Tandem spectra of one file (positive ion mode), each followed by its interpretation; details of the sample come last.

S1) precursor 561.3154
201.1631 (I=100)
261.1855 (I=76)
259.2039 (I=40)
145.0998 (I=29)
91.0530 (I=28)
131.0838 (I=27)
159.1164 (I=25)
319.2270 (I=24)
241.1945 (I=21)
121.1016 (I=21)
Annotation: By mass alone: 159.1164 C12H15+, 145.0998 C11H13+, 91.0530 C7H7+. Commonly read as 91.0530 (benzyl or tropylium), though other structures fit. RT = 4.2 min

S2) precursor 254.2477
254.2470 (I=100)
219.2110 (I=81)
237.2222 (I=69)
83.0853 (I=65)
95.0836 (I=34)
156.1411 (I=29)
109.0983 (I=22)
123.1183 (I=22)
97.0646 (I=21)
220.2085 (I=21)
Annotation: Peaks explained: 97.0646 C6H9O+, 83.0853 C6H11+. Ion formula probably C16H32NO+. RT = 5.5 min

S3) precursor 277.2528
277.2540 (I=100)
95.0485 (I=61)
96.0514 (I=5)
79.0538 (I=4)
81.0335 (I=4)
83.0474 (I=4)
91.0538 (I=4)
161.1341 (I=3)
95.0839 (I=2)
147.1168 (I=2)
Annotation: Ranked ion formulas (unconfirmed): C19H33O+, score 0.80. Assuming C19H33O+: peaks explained: 95.0485 C6H7O+, 81.0335 C5H5O+, 79.0538 C6H7+. RT = 6.4 min

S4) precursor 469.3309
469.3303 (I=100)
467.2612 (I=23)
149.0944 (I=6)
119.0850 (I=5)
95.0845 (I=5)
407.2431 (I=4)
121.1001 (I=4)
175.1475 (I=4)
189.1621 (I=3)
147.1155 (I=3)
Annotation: By mass alone: 147.1155 C11H15+, 121.1001 C9H13+, 119.0850 C9H11+, 95.0845 C7H11+. RT = 5.3 min

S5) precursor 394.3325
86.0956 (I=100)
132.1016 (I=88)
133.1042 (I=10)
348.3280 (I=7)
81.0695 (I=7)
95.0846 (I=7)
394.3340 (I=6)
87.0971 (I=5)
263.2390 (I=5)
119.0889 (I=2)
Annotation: Assigned ions: 132.1016 C6H14NO2+, 86.0956 C5H12N+. A weak lead: FA 18:2 amide of leucine, C24H43NO3, [M+H]+. (p = 0.65). RT = 6.3 min

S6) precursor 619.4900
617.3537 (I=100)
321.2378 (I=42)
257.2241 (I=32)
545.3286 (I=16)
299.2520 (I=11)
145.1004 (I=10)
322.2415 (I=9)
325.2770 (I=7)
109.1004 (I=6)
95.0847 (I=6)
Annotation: Ion formula probably C36H68NaO6+. A better scan would help confirm this. RT = 5.6 min

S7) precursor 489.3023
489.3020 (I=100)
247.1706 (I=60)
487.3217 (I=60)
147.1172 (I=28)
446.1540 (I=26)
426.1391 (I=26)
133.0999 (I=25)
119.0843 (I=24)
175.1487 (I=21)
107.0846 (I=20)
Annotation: By mass alone: 133.0999 C10H13+, 119.0843 C9H11+, 107.0846 C8H11+. RT = 4.0 min

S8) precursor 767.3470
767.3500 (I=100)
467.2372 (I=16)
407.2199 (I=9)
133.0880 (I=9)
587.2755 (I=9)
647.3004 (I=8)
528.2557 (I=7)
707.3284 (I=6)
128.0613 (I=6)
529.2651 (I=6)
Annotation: Not annotated. RT = 4.5 min

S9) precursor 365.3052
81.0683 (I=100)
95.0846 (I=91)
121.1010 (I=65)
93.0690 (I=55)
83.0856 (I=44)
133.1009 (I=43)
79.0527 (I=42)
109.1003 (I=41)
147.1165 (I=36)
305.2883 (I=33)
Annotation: Peaks explained: 121.1010 C9H13+, 95.0846 C7H11+, 93.0690 C7H9+. Composition C23H41O3+; not identified further. (p = 1.00). RT = 6.2 min

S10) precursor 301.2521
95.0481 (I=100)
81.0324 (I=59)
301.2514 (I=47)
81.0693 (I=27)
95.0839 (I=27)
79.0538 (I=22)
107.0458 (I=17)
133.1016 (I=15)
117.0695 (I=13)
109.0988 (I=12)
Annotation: Ion formula probably C21H33O+. A better scan would help confirm this. (p = 0.84). RT = 6.1 min.
Ranked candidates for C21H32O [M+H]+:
- 0.07 Allylestrenol, C=CCC1(O)CCC2C3CCC4=CCCCC4C3CCC21C
- 0.03 2-[(1E,8Z,11Z)-heptadeca-1,8,11-trienyl]furan, CCCCCC=CCC=CCCCCCC=Cc1ccco1
- 0.90 something else

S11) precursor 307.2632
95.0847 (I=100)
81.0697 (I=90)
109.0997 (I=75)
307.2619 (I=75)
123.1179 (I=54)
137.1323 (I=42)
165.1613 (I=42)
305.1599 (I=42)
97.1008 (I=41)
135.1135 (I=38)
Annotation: Composition C20H35O2+; not identified further. RT = 4.9 min

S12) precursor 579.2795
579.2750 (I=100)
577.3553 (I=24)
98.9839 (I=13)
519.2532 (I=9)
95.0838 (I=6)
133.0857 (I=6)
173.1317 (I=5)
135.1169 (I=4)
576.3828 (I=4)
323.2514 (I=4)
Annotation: By mass alone: 173.1317 C13H17+, 135.1169 C10H15+, 133.0857 C6H13O3+. Commonly read as 133.0857 (polyethylene glycol unit), though other structures fit. RT = 4.1 min

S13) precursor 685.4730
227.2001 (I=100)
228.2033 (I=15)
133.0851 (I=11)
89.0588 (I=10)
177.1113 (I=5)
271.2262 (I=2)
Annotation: [M+H]+ of C34H68O13; a weak lead is CCCCCCCCCCCC(=O)OCCOCCOCCOCCOCCOCCOCCOCCOCCOCCOCCO or something close to it. (p = 0.52). RT = 5.1 min.
Ranked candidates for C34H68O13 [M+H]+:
- 0.43 CCCCCCCCCCCC(=O)OCCOCCOCCOCCOCCOCCOCCOCCOCCOCCOCCO
- 0.57 something else

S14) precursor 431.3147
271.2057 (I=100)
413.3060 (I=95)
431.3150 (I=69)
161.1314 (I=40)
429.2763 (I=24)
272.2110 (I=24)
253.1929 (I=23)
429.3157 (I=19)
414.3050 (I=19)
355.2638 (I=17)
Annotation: Ion formula probably C27H43O4+. A better scan would help confirm this. RT = 5.3 min

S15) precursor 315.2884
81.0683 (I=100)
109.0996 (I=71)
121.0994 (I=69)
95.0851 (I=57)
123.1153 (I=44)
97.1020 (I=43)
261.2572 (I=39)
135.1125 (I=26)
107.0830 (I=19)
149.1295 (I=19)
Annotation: Ion formula probably C19H39O3+. Another ion of the same compound would help confirm this. Much of the strong signal is not assigned to this ion. RT = 5.4 min

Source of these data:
Species: Homo sapiens
Mass spectrometer: maXis
Extract: 90% ethanol
Method: RP C18 LC-MS/MS positive, maXis qTOF
Material: feces (swab extract)
Study: AMG 500 antibiotics 09222016
Tags: Fecal, American Gut, antibiotic
